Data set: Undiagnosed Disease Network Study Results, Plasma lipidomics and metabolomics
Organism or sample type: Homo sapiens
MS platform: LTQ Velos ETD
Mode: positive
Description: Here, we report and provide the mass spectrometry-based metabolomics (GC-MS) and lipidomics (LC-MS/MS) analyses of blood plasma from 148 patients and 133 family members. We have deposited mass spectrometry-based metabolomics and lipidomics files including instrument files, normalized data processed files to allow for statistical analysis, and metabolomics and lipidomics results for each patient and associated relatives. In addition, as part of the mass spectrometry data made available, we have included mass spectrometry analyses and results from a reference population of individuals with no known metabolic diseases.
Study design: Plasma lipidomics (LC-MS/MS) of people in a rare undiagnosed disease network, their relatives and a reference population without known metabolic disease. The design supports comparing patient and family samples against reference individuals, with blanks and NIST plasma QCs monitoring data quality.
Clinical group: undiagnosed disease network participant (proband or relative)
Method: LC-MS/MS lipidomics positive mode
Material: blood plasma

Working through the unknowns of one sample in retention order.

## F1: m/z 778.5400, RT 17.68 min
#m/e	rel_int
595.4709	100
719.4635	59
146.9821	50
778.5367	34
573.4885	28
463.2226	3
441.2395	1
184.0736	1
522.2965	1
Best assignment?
Ion formula probably C42H78NNaO8P+. Class: Glycerophospholipids. (p = 0.51).
Assigned peaks: 146.9821 = C2H5NaO4P+ | 573.4885 = C37H65O4+ | 719.4635 = C39H69NaO8P+ loss of C3H9N | 778.5367 = C42H78NNaO8P+ (precursor)

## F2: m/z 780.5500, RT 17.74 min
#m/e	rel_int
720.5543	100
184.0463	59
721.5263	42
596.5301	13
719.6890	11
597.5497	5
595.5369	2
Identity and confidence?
Ion formula probably C44H79NO8P+. A better scan would help confirm this.

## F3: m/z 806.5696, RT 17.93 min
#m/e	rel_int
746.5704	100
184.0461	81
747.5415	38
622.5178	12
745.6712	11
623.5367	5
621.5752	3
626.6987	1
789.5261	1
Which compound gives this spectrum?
Ion formula probably C46H81NO8P+.

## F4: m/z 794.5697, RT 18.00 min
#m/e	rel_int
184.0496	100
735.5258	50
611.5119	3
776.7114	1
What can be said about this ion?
Ion formula probably C45H81NO8P+. (p = 0.74)

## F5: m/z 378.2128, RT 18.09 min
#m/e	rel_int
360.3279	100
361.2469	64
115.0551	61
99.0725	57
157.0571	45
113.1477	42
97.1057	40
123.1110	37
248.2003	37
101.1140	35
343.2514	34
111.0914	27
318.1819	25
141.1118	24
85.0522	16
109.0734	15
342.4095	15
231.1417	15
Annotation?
By mass alone: 111.0914 C6H11N2+.

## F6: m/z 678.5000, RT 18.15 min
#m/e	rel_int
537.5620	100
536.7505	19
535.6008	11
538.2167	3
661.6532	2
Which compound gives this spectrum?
Likely inorganic or metal-containing ion. A better scan would help confirm this. (p = 0.78)

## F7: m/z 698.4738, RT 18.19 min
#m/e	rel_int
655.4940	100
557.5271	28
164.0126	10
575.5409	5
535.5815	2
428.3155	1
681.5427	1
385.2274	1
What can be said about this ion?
The ion is C36H70NNaO8P+. A better scan would help confirm this.

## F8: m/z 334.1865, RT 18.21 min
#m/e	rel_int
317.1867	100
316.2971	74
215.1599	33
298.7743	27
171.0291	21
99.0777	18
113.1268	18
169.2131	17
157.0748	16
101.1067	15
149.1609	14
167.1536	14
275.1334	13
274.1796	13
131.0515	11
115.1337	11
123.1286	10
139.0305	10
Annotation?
No annotation.
